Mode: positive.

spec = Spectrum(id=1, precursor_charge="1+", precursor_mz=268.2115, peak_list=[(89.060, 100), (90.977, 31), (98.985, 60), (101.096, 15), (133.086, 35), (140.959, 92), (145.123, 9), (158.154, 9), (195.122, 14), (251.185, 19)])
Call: Likely Tetraethyleneglycol monobutyl ether, CCCCOCCOCCOCCOCCO or a close isomer (C12H26O5, [M+NH4]+). (p = 0.88). Eluted at 510 s.
Peak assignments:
  89.060 C4H9O2+ (C8H21NO3 lost)
  101.096 C6H13O+ (C6H17NO4 lost)
  133.086 C6H13O3+ (C6H17NO2 lost)
  145.123 C8H17O2+ (C4H13NO3 lost)
  158.154 C9H20NO+ (C3H10O4 lost)
  195.122 C8H19O5+ (C4H11N lost)
  251.185 C12H27O5+ (NH3 lost)
Structure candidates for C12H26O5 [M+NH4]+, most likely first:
  Tetraethyleneglycol monobutyl ether, CCCCOCCOCCOCCOCCO (42%)
  not listed (58%)

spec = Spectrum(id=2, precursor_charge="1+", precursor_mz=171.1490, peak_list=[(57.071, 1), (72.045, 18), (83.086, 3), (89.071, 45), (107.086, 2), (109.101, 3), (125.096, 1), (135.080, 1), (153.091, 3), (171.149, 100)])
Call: Tentatively 3-Cyclohexyl-1,1-dimethylurea, CN(C)C(=O)NC1CCCCC1 (C9H18N2O, [M+H]+). (p = 0.65). Eluted at 513 s.
Peak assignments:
  72.045 C3H6NO+ (C6H13N lost)
  83.086 C6H11+ (C3H8N2O lost)
  89.071 C3H9N2O+ (C6H10 lost)
  107.086 C8H11+ (CH8N2O lost)
  109.101 C8H13+ (CH6N2O lost)
  171.149 precursor
Structure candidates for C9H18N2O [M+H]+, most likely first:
  3-Cyclohexyl-1,1-dimethylurea, CN(C)C(=O)NC1CCCCC1 (65%)
  not listed (35%)

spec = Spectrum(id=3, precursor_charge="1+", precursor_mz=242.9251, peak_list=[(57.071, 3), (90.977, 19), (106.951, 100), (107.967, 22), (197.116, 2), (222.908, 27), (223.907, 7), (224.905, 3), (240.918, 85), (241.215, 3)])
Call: Reads as inorganic or metal-containing ion. (p = 0.80). Eluted at 518 s.

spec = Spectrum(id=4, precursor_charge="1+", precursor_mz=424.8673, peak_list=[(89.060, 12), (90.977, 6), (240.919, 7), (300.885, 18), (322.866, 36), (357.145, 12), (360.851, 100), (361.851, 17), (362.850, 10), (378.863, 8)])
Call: Reads as inorganic or metal-containing ion. (p = 0.80). Eluted at 521 s.

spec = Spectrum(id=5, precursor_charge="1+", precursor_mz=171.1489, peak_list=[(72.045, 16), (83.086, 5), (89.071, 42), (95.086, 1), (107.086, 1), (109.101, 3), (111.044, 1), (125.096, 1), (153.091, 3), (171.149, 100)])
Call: Tentatively 3-Cyclohexyl-1,1-dimethylurea, CN(C)C(=O)NC1CCCCC1 (C9H18N2O, [M+H]+). (p = 0.65). Eluted at 526 s.
Peak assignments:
  72.045 C3H6NO+ (C6H13N lost)
  83.086 C6H11+ (C3H8N2O lost)
  89.071 C3H9N2O+ (C6H10 lost)
  109.101 C8H13+ (CH6N2O lost)
  171.149 precursor
Structure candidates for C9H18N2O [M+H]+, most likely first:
  3-Cyclohexyl-1,1-dimethylurea, CN(C)C(=O)NC1CCCCC1 (65%)
  not listed (35%)

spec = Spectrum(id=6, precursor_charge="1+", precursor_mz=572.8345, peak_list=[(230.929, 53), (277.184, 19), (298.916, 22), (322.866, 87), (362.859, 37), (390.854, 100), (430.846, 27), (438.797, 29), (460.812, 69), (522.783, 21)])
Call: Reads as inorganic or metal-containing ion. (p = 0.80). Eluted at 526 s.

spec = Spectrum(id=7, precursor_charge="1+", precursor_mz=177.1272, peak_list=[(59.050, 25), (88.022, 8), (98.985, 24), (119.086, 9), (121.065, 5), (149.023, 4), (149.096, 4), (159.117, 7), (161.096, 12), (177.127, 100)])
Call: Ion C12H17O+, likely [M+H]+ of C12H16O; structure open. (p = 0.89). Eluted at 529 s.
Peak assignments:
  59.050 C3H7O+ (C9H10 lost)
  119.086 C9H11+ (C3H6O lost)
  121.065 C8H9O+ (C4H8 lost)
  149.096 C10H13O+ (C2H4 lost)
  159.117 C12H15+ (H2O lost)
  161.096 C11H13O+ (CH4 lost)
  177.127 precursor

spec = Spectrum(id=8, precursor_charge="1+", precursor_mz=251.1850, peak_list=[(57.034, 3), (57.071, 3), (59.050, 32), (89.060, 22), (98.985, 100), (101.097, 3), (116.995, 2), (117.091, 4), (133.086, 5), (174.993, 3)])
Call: Composition C12H27O5+; not identified further. Some main peaks are unassigned, so the spectrum may be mixed. Eluted at 531 s.

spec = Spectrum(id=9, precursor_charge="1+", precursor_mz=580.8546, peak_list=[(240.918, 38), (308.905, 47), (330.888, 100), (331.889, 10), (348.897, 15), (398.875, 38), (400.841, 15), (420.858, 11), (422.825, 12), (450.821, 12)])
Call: Reads as inorganic or metal-containing ion. (p = 0.80). Eluted at 531 s.

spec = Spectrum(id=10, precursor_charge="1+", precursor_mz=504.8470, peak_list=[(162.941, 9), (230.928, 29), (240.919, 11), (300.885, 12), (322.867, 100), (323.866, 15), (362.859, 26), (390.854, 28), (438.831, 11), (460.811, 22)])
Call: Reads as inorganic or metal-containing ion. (p = 0.80). Eluted at 534 s.

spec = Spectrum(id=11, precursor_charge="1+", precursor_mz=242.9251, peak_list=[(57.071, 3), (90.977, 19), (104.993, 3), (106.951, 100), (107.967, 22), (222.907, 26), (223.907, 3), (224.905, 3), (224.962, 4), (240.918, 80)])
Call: Reads as inorganic or metal-containing ion. (p = 0.80). Eluted at 534 s.

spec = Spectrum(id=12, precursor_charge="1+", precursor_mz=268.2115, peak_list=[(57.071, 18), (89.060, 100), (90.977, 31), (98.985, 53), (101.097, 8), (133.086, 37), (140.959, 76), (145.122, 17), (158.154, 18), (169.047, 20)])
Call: Likely Tetraethyleneglycol monobutyl ether, CCCCOCCOCCOCCOCCO or a close isomer (C12H26O5, [M+NH4]+). (p = 0.88). Eluted at 536 s.
Peak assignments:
  57.071 C4H9+
  89.060 C4H9O2+ (C8H21NO3 lost)
  101.097 C6H13O+ (C6H17NO4 lost)
  133.086 C6H13O3+ (C6H17NO2 lost)
  145.122 C8H17O2+ (C4H13NO3 lost)
  158.154 C9H20NO+ (C3H10O4 lost)
Structure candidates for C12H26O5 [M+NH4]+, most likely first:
  Tetraethyleneglycol monobutyl ether, CCCCOCCOCCOCCOCCO (42%)
  not listed (58%)

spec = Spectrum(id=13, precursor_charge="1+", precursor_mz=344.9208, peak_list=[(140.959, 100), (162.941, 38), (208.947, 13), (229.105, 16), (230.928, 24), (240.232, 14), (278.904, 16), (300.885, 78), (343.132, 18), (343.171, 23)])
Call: Reads as inorganic or metal-containing ion. (p = 0.80). Eluted at 542 s.

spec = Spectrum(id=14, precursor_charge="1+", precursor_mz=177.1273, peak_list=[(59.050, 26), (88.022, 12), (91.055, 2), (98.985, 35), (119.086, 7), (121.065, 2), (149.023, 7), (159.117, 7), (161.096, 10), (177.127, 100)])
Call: Ion C12H17O+, likely [M+H]+ of C12H16O; structure open. Eluted at 542 s.

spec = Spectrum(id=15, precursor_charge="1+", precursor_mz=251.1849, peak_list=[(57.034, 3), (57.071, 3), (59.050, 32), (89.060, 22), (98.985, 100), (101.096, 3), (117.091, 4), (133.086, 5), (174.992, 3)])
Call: Composition C12H27O5+; not identified further. Some main peaks are unassigned, so the spectrum may be mixed. Eluted at 544 s.

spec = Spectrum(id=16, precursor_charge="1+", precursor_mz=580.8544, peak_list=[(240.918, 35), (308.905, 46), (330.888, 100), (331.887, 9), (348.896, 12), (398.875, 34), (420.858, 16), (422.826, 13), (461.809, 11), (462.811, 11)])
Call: Reads as inorganic or metal-containing ion. (p = 0.80). Eluted at 544 s.

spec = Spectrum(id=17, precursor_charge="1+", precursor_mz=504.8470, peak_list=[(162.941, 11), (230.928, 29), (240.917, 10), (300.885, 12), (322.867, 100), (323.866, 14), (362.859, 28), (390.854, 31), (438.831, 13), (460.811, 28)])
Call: Reads as inorganic or metal-containing ion. (p = 0.80). Eluted at 547 s.

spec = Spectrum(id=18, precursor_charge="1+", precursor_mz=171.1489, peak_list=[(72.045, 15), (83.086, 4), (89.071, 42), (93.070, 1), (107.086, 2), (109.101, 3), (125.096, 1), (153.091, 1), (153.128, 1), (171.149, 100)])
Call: Tentatively 3-Cyclohexyl-1,1-dimethylurea, CN(C)C(=O)NC1CCCCC1 (C9H18N2O, [M+H]+). (p = 0.65). Eluted at 552 s.
Peak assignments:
  72.045 C3H6NO+ (C6H13N lost)
  83.086 C6H11+ (C3H8N2O lost)
  89.071 C3H9N2O+ (C6H10 lost)
  107.086 C8H11+ (CH8N2O lost)
  109.101 C8H13+ (CH6N2O lost)
  171.149 precursor
Structure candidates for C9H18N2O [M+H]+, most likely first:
  3-Cyclohexyl-1,1-dimethylurea, CN(C)C(=O)NC1CCCCC1 (65%)
  not listed (35%)

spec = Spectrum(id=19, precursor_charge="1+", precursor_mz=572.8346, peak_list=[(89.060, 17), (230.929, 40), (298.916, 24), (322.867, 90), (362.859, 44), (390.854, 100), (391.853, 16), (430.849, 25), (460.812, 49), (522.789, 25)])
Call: Reads as inorganic or metal-containing ion. (p = 0.80). Eluted at 552 s.

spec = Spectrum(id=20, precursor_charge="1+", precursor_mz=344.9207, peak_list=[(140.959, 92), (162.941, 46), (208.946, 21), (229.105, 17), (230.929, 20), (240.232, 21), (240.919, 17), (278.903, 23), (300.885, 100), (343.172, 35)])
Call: Reads as inorganic or metal-containing ion. (p = 0.80). Eluted at 558 s.

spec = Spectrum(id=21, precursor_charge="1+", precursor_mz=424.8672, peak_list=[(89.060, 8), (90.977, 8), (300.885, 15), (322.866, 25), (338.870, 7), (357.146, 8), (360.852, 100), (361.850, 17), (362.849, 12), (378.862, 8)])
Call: Reads as inorganic or metal-containing ion. (p = 0.80). Eluted at 560 s.

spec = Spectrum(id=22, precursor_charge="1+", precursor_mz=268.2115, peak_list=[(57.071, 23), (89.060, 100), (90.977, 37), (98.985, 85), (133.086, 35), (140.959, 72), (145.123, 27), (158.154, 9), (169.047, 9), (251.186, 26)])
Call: Likely Tetraethyleneglycol monobutyl ether, CCCCOCCOCCOCCOCCO or a close isomer (C12H26O5, [M+NH4]+). Class: Organooxygen compounds. (p = 0.88). Eluted at 563 s.
Peak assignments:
  57.071 C4H9+
  89.060 C4H9O2+ (C8H21NO3 lost)
  133.086 C6H13O3+ (C6H17NO2 lost)
  145.123 C8H17O2+ (C4H13NO3 lost)
  158.154 C9H20NO+ (C3H10O4 lost)
  251.186 C12H27O5+ (NH3 lost)
Structure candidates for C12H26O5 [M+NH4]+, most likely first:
  Tetraethyleneglycol monobutyl ether, CCCCOCCOCCOCCOCCO (42%)
  not listed (58%)

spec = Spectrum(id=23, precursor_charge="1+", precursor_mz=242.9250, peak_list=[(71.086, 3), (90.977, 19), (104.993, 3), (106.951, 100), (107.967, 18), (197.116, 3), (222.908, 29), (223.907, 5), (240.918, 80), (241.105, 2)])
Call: Reads as inorganic or metal-containing ion. (p = 0.80). Eluted at 565 s.

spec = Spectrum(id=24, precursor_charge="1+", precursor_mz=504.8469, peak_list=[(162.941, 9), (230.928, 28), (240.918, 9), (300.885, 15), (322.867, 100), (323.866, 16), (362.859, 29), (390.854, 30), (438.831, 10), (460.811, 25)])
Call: Reads as inorganic or metal-containing ion. (p = 0.80). Eluted at 565 s.

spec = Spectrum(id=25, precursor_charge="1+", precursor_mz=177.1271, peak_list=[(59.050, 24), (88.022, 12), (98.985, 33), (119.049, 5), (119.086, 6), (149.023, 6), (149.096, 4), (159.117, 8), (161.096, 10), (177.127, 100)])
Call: Ion C12H17O+, likely [M+H]+ of C12H16O; structure open. (p = 0.89). Eluted at 568 s.
Peak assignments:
  59.050 C3H7O+ (C9H10 lost)
  119.049 C8H7O+ (C4H10 lost)
  119.086 C9H11+ (C3H6O lost)
  149.096 C10H13O+ (C2H4 lost)
  159.117 C12H15+ (H2O lost)
  161.096 C11H13O+ (CH4 lost)
  177.127 precursor

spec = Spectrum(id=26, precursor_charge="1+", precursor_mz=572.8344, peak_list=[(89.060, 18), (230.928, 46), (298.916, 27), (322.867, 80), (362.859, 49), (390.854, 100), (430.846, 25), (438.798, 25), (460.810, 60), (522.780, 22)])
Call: Reads as inorganic or metal-containing ion. (p = 0.80). Eluted at 568 s.

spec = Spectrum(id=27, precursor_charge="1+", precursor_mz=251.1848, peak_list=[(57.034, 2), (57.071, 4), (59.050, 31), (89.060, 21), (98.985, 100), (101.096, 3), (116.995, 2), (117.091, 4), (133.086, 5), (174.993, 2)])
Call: Composition C12H27O5+; not identified further. Some main peaks are unassigned, so the spectrum may be mixed. Eluted at 571 s.

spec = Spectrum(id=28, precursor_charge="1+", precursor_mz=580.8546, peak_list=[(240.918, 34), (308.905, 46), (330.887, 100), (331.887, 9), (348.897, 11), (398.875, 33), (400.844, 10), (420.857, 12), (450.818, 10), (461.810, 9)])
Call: Reads as inorganic or metal-containing ion. (p = 0.80). Eluted at 571 s.

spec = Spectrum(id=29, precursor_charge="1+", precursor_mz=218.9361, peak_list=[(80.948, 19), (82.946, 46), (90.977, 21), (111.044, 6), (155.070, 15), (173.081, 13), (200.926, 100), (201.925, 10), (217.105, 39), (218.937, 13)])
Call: Reads as inorganic or metal-containing ion. (p = 0.80). Eluted at 573 s.

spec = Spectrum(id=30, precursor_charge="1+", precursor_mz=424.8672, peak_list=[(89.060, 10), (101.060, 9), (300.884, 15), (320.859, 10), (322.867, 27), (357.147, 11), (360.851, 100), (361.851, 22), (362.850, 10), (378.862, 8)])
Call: Reads as inorganic or metal-containing ion. (p = 0.80). Eluted at 576 s.

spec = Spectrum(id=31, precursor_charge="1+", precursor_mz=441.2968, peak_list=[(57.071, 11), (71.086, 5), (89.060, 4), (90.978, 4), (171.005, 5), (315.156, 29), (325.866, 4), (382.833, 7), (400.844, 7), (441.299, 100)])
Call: Tentatively Bis(3,5,5-trimethylhexyl) phthalate, CC(CCOC(=O)c1ccccc1C(=O)OCCC(C)CC(C)(C)C)CC(C)(C)C or a related isomer (C26H42O4, [M+Na]+). (p = 0.65). Eluted at 579 s.
Peak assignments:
  57.071 C4H9+
  71.086 C5H11+
  90.978 C3NaO2+
  315.156 C17H24NaO4+ (C9H18 lost)
  441.299 precursor
Structure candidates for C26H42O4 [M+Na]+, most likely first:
  Diisononyl phthalate, CC(C)CCCCCCOC(=O)c1ccccc1C(=O)OCCCCCCC(C)C (30%)
  Bis(3,5,5-trimethylhexyl) phthalate, CC(CCOC(=O)c1ccccc1C(=O)OCCC(C)CC(C)(C)C)CC(C)(C)C (4%)
  not listed (66%)

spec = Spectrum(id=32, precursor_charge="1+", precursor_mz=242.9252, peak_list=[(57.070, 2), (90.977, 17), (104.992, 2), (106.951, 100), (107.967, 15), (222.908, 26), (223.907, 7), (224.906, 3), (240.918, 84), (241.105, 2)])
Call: Reads as inorganic or metal-containing ion. (p = 0.80). Eluted at 581 s.

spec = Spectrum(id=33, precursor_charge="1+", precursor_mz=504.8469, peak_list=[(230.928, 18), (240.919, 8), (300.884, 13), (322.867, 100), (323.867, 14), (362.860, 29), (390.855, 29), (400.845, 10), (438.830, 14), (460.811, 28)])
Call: Reads as inorganic or metal-containing ion. (p = 0.80). Eluted at 584 s.

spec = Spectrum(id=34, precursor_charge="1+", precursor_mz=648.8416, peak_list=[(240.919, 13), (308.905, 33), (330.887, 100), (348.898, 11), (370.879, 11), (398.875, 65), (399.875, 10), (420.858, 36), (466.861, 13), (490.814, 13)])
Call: Reads as inorganic or metal-containing ion. (p = 0.80). Eluted at 586 s.

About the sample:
Organism or sample type: Thalassiosira weissflogii
Acquired on: Q Exactive Plus
Study design: A mannose-rich polymer (slime) from the diatom Thalassiosira weissflogii was partly hydrolyzed with mild acid or hydrogen peroxide and compared with an untreated control. The aim is to characterise the polysaccharide by its sugar fragments using HILIC LC-MS/MS.
Run details: treatment: hydrogen peroxide hydrolysis (3% H2O2, 50 C, 8 h); material: mannose-rich polymer (slime)
Data set: Cut slime Mannose partlial hydrolysis 1-10dilution LC-MS HILIC Orbitrap pos+neg MSMStop5
MassIVE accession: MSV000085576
